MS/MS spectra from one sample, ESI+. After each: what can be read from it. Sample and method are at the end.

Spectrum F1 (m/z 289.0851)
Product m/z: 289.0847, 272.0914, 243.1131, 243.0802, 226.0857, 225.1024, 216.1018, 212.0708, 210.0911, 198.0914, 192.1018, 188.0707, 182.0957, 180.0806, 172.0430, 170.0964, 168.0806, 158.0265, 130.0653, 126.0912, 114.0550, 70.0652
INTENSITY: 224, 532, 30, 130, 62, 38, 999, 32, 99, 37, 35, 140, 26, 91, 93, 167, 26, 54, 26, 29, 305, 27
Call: Likely calcium adduct ion: CaC13H17N2O3+. (p = 0.58). RT 565 s.

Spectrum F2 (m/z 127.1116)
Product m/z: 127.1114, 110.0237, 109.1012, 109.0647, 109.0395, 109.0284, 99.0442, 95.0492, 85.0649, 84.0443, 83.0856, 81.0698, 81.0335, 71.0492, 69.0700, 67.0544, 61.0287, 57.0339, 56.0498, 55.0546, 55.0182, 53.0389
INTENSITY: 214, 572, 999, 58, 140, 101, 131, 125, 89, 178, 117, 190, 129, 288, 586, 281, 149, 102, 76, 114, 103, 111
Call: Likely formula C8H14O ([M+H]+, ion C8H15O+). (p = 0.78). RT 565 s.
Peak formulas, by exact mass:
53.0389 C4H5+ loss of C4H10O
55.0182 C3H3O+ loss of C5H12
55.0546 C4H7+ loss of C4H8O
57.0339 C3H5O+ loss of C5H10
67.0544 C5H7+ loss of C3H8O
69.0700 C5H9+ loss of C3H6O
71.0492 C4H7O+ loss of C4H8
81.0698 C6H9+ loss of C2H6O
83.0856 C6H11+ loss of C2H4O
85.0649 C5H9O+ loss of C3H6
109.1012 C8H13+ loss of H2O
127.1114 C8H15O+ (precursor)
Chance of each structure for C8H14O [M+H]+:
Oct-1-en-3-one, C=CC(=O)CCCCC 23%
2-methylhept-4-enal, CCC=CCC(C)C=O 14%
5-Octenal, CCC=CCCCC=O 11%
6-methylhept-5-enal, CC(C)=CCCCC=O 6%
2,5-dimethylhex-4-enal, CC(C)=CCC(C)C=O 5%
not listed 41%

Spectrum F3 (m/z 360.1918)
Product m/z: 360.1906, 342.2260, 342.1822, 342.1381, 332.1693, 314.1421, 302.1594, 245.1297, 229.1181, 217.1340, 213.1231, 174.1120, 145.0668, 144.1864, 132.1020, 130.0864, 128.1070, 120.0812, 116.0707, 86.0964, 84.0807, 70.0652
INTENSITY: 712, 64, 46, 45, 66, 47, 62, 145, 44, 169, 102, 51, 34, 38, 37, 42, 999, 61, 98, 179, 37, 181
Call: Best ion formula, uncertain: C19H26N3O4+. (p = 0.64). RT 566 s.
Peak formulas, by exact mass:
70.0652 C4H8N+
86.0964 C5H12N+
116.0707 C5H10NO2+
120.0812 C8H10N+
128.1070 C7H14NO+
130.0864 C6H12NO2+
174.1120 C8H16NO3+ loss of C11H10N2O
213.1231 C10H17N2O3+ loss of C9H9NO
217.1340 C13H17N2O+ loss of C6H9NO3
229.1181 C10H17N2O4+ loss of C9H9N
342.1822 C19H24N3O3+ loss of H2O
360.1906 C19H26N3O4+ (precursor)

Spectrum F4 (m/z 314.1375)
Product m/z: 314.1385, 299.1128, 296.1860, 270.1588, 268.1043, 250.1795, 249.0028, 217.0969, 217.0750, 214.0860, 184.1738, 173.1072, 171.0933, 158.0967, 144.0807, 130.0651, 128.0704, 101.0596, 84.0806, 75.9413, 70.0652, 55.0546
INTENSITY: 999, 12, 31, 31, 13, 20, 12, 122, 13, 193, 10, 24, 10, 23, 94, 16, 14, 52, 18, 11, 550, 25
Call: Fragments with one fitting formula: 144.0807 C10H10N+, 101.0596 C5H9O2+, 70.0652 C4H8N+. Commonly read as 70.0652 (proline immonium), though other structures fit. Candidate ion formulas, none certain: C18H20NO4+ (59% of fragment height). RT 567 s.

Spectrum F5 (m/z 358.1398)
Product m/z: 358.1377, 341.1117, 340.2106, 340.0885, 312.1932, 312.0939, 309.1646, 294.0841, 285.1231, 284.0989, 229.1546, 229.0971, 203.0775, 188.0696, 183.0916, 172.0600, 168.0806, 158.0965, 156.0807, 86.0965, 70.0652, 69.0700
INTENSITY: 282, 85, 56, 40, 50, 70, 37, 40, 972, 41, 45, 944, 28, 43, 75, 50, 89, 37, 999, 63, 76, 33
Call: Best ion formula, uncertain: C18H20N3O5+. (p = 0.68). RT 568 s.
Peak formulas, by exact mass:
70.0652 C4H8N+
86.0965 C5H12N+
156.0807 C11H10N+
168.0806 C12H10N+ loss of C6H10N2O5
172.0600 C7H10NO4+ loss of C11H10N2O
183.0916 C12H11N2+ loss of C6H9NO5
188.0696 C11H10NO2+ loss of C7H10N2O3
229.0971 C13H13N2O2+ loss of C5H7NO3
285.1231 C16H17N2O3+ loss of C2H3NO2
358.1377 C18H20N3O5+ (precursor)

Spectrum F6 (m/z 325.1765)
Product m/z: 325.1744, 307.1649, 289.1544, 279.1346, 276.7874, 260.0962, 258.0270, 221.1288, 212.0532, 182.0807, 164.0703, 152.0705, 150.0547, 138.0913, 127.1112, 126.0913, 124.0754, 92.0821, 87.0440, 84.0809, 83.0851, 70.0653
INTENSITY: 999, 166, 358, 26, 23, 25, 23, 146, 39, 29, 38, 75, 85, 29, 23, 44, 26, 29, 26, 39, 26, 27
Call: Mass differences fit 2 H2O to 289.1544. Candidate ion formulas, none certain: C16H25N2O5+ (85% of fragment height). If right, neutral C16H24N2O5, [M+H]+. Under C16H25N2O5+: peaks explained: 307.1649 C16H23N2O4+, 289.1544 C16H21N2O3+, 279.1346 C14H19N2O4+, 221.1288 C12H17N2O2+, 182.0807 C9H12NO3+, 164.0703 C9H10NO2+, 152.0705 C8H10NO2+, 150.0547 C8H8NO2+, 138.0913 C8H12NO+, 127.1112 C8H15O+, 126.0913 C7H12NO+, 124.0754 C7H10NO+, 87.0440 C4H7O2+, 84.0809 C5H10N+, 83.0851 C6H11+, 70.0653 C4H8N+. RT 568 s.

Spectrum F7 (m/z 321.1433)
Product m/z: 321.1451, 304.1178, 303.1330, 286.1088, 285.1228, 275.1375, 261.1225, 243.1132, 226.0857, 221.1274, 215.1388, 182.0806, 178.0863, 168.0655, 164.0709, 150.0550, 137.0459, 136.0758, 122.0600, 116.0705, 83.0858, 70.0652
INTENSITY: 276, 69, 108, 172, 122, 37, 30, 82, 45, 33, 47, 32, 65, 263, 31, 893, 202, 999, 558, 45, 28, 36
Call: Best ion formula, uncertain: C16H21N2O5+. (p = 0.56). RT 571 s.
Peak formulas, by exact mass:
116.0705 C5H10NO2+
122.0600 C7H8NO+ loss of C9H13NO4
136.0758 C8H10NO+ loss of C8H11NO4
150.0550 C8H8NO2+ loss of C8H13NO3
168.0655 C8H10NO3+ loss of C8H11NO2
178.0863 C10H12NO2+ loss of C6H9NO3
226.0857 C14H12NO2+ loss of C2H9NO3
243.1132 C14H15N2O2+ loss of C2H6O3
285.1228 C16H17N2O3+ loss of 2 H2O
303.1330 C16H19N2O4+ loss of H2O
304.1178 C16H18NO5+ loss of NH3
321.1451 C16H21N2O5+ (precursor)
Chance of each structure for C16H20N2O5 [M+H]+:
CC1=C(O)C(=CO)C(CO)=CN1Cc1cnc(C)c(O)c1CO 7%
Cc1ncc(Cc2nc(C)c(O)c(CO)c2CO)c(CO)c1O 4%
Cc1ncc(CO)c(Cc2nc(C)c(O)c(CO)c2CO)c1O 4%
CC1=C(O)C(=CO)C(CO)=CN1Cc1c(CO)cnc(C)c1O 3%
not listed 82%

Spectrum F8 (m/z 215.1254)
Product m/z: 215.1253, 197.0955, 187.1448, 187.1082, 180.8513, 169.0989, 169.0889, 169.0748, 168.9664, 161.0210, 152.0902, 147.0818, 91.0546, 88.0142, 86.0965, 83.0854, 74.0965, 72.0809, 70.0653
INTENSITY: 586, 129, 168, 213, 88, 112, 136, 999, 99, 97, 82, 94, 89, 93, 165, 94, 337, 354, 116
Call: Fragments with one fitting formula: 86.0965 C5H12N+, 74.0965 C4H12N+, 72.0809 C4H10N+, 70.0653 C4H8N+. Commonly read as 86.0965 (leucine or isoleucine immonium), though other structures fit. RT 571 s.

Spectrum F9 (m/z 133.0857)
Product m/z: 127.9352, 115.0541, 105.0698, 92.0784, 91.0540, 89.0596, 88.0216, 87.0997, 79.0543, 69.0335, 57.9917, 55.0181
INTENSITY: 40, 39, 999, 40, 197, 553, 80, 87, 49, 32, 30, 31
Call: Composition C6H13O3+; not identified further. RT 574 s.

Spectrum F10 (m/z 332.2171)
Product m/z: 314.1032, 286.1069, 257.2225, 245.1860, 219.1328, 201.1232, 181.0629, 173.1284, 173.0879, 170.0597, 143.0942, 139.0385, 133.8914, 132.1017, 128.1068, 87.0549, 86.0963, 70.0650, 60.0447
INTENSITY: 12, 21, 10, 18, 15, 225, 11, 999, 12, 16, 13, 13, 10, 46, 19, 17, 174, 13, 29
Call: Tentatively Ser-Ile-Leu, CCC(C)C(NC(=O)C(N)CO)C(=O)NC(CC(C)C)C(=O)O or a related isomer (C15H29N3O5, [M+H]+). (p = 0.51). RT 574 s.
Peak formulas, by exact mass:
86.0963 C5H12N+
132.1017 C6H14NO2+
173.1284 C8H17N2O2+ loss of C7H13NO3
201.1232 C9H17N2O3+ loss of C6H13NO2
Chance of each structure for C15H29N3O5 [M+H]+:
Ser-Ile-Ile, CCC(C)C(NC(=O)C(NC(=O)C(N)CO)C(C)CC)C(=O)O 16%
Ser-Ile-Leu, CCC(C)C(NC(=O)C(N)CO)C(=O)NC(CC(C)C)C(=O)O 10%
Ser-Leu-Leu, CC(C)CC(NC(=O)C(CC(C)C)NC(=O)C(N)CO)C(=O)O 4%
Ser-Leu-Ile, CCC(C)C(NC(=O)C(CC(C)C)NC(=O)C(N)CO)C(=O)O 4%
not listed 66%

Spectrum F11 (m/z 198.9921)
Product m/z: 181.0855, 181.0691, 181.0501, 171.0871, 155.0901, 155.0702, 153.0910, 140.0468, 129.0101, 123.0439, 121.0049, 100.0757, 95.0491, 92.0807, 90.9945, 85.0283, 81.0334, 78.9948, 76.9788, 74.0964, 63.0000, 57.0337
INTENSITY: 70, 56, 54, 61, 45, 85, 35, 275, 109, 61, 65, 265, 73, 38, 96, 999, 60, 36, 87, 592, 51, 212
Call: Best ion formula, uncertain: C6H9Cl2O3+. This ion alone may not settle the call. (p = 0.75). RT 574 s.
Peak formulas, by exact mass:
57.0337 C3H5O+ loss of C3H4Cl2O2
63.0000 C2H4Cl+ loss of C4H5ClO3
76.9788 C2H2ClO+ loss of C4H7ClO2
81.0334 C5H5O+ loss of CH4Cl2O2
85.0283 C4H5O2+ loss of C2H4Cl2O
90.9945 C3H4ClO+ loss of C3H5ClO2
95.0491 C6H7O+ loss of H2Cl2O2
121.0049 C4H6ClO2+ loss of C2H3ClO
129.0101 C6H6ClO+ loss of H3ClO2

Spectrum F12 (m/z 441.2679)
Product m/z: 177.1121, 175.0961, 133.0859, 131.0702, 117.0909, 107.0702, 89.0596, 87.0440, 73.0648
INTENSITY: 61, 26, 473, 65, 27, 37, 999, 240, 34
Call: Composition C20H41O10+; not identified further. (p = 1.00). RT 574 s.
Peak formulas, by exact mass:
87.0440 C4H7O2+
89.0596 C4H9O2+
131.0702 C6H11O3+
133.0859 C6H13O3+
177.1121 C8H17O4+
Chance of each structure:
decaethylene glycol, OCCOCCOCCOCCOCCOCCOCCOCCOCCOCCO as [M+H-H2O]+ 20%
CCOCCOCCOCCOCCOCCOCCOCCOCCC(=O)OC as [M+H]+ 10%
C=COCCOCCOCCOCCOCCOCCOCCOCCOCCO as [M+H]+ (in silico) 7%
1,4,7,10,13,16,19,22,25,28-decaoxacyclotriacontane, C1COCCOCCOCCOCCOCCOCCOCCOCCOCCO1 as [M+H]+ 5%
not listed 58%

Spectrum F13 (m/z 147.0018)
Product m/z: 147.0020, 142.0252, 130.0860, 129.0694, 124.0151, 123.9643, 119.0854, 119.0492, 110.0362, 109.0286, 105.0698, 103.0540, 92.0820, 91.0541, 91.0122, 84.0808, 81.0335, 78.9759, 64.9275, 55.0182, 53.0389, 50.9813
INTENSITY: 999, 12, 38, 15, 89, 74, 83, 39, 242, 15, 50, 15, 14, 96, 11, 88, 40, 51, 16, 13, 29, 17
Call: Not annotated. RT 574 s.

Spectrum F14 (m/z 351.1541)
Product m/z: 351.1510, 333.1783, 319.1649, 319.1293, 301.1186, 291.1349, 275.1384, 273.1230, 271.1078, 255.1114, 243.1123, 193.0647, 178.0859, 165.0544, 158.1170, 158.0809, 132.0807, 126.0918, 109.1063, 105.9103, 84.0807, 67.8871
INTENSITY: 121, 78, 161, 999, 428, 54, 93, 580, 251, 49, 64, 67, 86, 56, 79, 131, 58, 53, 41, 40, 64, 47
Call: Fragments with one fitting formula: 158.0809 C7H12NO3+, 132.0807 C9H10N+, 126.0918 C7H12NO+, 84.0807 C5H10N+. Candidate ion formulas, none certain: C17H23N2O6+ (87% of fragment height). RT 575 s.

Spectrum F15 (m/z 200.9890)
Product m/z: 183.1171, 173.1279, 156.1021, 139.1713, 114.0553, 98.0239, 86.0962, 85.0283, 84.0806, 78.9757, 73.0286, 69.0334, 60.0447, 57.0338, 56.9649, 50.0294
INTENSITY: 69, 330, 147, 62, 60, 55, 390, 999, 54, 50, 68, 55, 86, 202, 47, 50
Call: No annotation. RT 575 s.

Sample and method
Sample origin: Homo sapiens
Method: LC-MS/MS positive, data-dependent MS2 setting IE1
Material: stool
Extract: wet
Treatment: vegan diet
Project: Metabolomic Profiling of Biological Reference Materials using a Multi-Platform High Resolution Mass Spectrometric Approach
